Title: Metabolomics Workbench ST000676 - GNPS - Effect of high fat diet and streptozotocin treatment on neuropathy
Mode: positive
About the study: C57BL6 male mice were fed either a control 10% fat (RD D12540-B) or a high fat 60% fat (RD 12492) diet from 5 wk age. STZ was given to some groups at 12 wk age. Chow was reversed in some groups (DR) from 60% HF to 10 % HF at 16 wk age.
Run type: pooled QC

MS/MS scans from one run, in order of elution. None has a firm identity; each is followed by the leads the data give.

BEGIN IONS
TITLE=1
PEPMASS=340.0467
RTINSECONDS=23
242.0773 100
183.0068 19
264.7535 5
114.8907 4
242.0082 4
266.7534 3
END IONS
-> Candidate ion formulas, none certain: C14H14NO7S+ (66% of fragment height). Top candidate: [M+H]+ of C14H13NO7S.

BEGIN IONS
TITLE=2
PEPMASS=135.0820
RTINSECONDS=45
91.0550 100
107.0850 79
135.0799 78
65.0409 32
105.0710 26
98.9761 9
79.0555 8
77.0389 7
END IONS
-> Neutral losses: CH2O to 105.0710. By mass alone: 91.0550 C7H7+, 77.0389 C6H5+.

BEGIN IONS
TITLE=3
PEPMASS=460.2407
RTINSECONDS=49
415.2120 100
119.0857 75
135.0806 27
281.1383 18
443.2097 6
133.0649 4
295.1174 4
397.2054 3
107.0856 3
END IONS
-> By mass alone: 135.0806 C9H11O+, 119.0857 C9H11+.

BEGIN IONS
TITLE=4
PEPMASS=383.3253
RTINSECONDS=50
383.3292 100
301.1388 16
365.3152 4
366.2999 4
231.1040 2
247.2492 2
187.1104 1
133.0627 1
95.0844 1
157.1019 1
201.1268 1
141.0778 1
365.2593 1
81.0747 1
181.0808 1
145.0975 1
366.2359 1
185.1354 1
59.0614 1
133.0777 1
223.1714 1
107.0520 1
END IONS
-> Neutral losses: NH3 to 366.2999, H2O to 365.3152. By mass alone: 157.1019 C12H13+.

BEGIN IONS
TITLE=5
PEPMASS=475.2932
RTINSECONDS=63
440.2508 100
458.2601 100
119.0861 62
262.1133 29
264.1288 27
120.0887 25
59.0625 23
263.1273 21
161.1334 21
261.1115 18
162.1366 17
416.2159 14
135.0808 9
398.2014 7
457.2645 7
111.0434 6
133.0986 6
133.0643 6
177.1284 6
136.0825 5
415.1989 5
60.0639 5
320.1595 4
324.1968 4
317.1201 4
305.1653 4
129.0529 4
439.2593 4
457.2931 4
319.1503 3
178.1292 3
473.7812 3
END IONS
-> By mass alone: 135.0808 C9H11O+, 119.0861 C9H11+.

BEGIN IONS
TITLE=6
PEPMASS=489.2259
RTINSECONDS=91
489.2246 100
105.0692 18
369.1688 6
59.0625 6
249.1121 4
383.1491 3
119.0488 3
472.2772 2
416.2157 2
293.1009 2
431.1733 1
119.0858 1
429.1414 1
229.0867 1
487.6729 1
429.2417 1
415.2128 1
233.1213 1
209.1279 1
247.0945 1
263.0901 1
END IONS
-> By mass alone: 119.0858 C9H11+, 105.0692 C8H9+.

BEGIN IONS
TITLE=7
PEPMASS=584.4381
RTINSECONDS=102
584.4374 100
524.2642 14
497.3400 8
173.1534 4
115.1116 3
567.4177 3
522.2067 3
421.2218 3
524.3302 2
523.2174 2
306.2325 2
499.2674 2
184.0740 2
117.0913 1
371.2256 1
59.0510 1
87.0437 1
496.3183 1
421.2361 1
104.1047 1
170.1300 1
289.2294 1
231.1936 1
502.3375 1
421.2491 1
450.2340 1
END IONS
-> By mass alone: 117.0913 C6H13O2+, 87.0437 C4H7O2+.

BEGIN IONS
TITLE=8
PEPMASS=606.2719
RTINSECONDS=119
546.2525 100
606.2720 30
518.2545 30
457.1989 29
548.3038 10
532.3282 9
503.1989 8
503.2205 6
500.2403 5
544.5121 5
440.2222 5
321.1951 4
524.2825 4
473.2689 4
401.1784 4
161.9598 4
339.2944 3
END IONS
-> Candidate ion formulas, none certain: C31H44NO9S+ (77% of fragment height). Neutral losses: C2H4O2 to 546.2525.

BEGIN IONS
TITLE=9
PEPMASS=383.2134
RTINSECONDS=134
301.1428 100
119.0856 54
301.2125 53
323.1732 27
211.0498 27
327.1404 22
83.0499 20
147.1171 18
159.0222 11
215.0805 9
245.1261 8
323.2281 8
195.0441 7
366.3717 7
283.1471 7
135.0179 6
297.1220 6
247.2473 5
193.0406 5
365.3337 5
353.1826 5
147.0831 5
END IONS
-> By mass alone: 147.1171 C11H15+, 119.0856 C9H11+, 83.0499 C5H7O+.

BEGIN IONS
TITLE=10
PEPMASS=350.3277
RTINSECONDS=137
151.0961 100 C6H15O4+
350.3268 41 precursor
333.2997 41 C19H41O4+ (loss of NH3)
89.0606 23
133.0861 8
END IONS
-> [M+NH4]+ of C19H40O4; a weak lead is 2-[2-(2-tridecoxyethoxy)ethoxy]ethanol, CCCCCCCCCCCCCOCCOCCOCCO or something close to it. Likely class: Organooxygen compounds.
Structure candidates for C19H40O4 [M+NH4]+, most likely first: 2-[2-(2-tridecoxyethoxy)ethoxy]ethanol, CCCCCCCCCCCCCOCCOCCOCCO, p=51%; not listed, p=49%

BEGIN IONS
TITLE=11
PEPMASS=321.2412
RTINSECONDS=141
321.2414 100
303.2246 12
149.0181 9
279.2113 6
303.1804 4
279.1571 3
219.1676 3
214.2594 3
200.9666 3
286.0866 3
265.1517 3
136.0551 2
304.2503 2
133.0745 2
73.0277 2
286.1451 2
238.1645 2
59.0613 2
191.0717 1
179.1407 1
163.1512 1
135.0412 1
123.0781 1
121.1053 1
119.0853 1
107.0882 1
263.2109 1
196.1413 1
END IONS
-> By mass alone: 119.0853 C9H11+, 73.0277 C3H5O2+, 59.0613 C2H7N2+.

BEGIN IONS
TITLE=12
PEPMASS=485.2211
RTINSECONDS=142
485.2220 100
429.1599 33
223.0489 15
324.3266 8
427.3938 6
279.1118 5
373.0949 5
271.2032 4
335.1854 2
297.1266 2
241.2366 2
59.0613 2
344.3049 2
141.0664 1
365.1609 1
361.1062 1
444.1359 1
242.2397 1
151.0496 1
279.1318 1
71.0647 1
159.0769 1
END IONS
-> Neutral losses: C4H8 to 429.1599. By mass alone: 59.0613 C2H7N2+.

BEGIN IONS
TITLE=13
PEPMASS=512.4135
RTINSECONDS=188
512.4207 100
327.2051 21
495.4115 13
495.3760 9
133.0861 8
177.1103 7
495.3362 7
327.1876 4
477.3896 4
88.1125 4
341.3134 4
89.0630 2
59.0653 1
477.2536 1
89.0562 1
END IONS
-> By mass alone: 133.0861 C6H13O3+, 88.1125 C5H14N+.

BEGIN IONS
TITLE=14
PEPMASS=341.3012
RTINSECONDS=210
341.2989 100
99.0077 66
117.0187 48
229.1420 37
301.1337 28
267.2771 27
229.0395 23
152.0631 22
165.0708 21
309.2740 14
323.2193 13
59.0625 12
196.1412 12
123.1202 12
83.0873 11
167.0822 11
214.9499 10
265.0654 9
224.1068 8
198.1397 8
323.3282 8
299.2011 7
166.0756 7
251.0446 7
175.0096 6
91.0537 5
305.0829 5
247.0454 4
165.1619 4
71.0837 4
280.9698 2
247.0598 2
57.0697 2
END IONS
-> Neutral losses: CH4O to 309.2740. By mass alone: 117.0187 C4H5O4+, 99.0077 C4H3O3+, 91.0537 C7H7+.

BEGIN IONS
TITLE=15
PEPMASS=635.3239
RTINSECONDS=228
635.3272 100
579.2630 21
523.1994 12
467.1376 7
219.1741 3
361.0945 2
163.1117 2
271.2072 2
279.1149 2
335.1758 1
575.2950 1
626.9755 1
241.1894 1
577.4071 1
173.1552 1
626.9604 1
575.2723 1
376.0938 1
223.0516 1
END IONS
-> Neutral losses: C4H8 to 579.2630. By mass alone: 163.1117 C11H15O+.

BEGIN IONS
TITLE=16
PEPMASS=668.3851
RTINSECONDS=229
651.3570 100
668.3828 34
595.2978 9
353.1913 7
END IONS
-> Candidate ion formulas, none certain: C31H58NO14+ (90% of fragment height). Top candidate: [M+NH4]+ of C31H54O14. If C31H58NO14+: main product ions: 651.3570 C31H55O14+, 595.2978 C27H47O14+, 353.1913 C26H25O+. Neutral losses: NH3 to 651.3570.
